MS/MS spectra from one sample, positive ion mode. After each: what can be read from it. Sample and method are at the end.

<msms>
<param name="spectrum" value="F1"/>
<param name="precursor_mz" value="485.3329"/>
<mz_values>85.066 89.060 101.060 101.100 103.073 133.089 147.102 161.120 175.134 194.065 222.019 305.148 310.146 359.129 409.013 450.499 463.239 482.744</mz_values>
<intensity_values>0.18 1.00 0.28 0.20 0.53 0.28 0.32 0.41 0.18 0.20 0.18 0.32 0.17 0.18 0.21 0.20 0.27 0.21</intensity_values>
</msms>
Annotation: Fragments with one fitting formula: 147.102 C7H15O3+, 101.060 C5H9O2+, 89.060 C4H9O2+. RT = 265 s

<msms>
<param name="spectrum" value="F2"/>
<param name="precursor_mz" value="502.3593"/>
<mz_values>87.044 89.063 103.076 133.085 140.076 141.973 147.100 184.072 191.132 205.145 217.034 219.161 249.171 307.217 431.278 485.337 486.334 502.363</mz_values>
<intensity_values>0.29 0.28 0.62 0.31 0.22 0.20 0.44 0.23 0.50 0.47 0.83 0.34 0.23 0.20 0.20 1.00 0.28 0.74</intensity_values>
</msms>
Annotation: Fragments with one fitting formula: 103.076 C5H11O2+, 87.044 C4H7O2+. RT = 265 s

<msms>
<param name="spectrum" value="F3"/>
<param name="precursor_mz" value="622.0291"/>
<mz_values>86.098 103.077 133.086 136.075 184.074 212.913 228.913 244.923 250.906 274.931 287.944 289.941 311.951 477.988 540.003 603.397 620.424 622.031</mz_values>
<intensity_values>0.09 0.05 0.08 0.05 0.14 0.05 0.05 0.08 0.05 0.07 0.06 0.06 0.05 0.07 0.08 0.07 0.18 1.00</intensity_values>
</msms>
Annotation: Fragments with one fitting formula: 133.086 C6H13O3+. RT = 264 s

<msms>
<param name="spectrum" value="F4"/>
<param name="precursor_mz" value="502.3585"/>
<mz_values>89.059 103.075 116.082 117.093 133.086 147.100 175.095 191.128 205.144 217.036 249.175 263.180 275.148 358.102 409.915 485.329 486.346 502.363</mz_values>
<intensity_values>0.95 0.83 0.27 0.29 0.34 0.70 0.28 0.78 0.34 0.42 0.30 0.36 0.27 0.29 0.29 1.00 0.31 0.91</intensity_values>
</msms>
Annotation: Fragments with one fitting formula: 133.086 C6H13O3+, 116.082 C4H10N3O+. RT = 266 s

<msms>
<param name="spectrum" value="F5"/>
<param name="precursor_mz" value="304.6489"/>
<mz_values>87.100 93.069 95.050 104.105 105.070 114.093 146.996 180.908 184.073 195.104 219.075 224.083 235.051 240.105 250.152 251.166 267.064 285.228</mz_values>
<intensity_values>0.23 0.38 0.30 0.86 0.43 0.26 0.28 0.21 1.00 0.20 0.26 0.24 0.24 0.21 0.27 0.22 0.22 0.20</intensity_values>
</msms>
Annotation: Unknown. RT = 263 s

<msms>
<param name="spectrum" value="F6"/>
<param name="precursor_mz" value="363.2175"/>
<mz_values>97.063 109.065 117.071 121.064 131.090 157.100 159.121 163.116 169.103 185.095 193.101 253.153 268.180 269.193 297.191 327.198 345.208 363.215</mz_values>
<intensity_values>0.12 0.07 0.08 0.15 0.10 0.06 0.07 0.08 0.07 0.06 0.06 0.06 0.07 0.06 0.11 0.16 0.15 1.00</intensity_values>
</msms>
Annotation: Neutral losses: H2O to 345.208. Assigned ions: 193.101 C15H13+, 185.095 C13H13O+, 121.064 C8H9O+, 117.071 C9H9+, 109.065 C7H9O+. Ion C21H31O5+, likely [M+H]+ of C21H30O5; structure open. RT = 265 s

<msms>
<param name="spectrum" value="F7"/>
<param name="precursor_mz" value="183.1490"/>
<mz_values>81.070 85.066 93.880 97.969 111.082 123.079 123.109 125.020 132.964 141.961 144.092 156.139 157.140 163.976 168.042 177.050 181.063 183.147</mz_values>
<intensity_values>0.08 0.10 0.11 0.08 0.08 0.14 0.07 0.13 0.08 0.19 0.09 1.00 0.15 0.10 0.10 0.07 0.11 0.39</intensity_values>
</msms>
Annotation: Neutral losses: HCN to 156.139. Assigned ions: 156.139 C9H18NO+, 81.070 C6H9+. Ion formula probably C10H19N2O+. RT = 260 s

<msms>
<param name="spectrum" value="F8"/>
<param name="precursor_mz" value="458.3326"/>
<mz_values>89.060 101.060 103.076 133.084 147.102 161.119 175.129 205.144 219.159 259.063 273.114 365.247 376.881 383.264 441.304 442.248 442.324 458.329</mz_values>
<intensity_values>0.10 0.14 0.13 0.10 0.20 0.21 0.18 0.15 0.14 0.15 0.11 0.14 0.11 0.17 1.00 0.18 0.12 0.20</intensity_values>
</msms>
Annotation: Ion formula probably C21H48NO9+. This spectrum alone may not be enough to confirm it. Confidence 0.54. RT = 259 s

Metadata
Source: Homo sapiens
Acquired on: maXis 4G
Preparation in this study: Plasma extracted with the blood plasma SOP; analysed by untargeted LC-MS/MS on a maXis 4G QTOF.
Clinical group: healthy
Material: blood plasma
Data set: Nobel twin study blood plasma
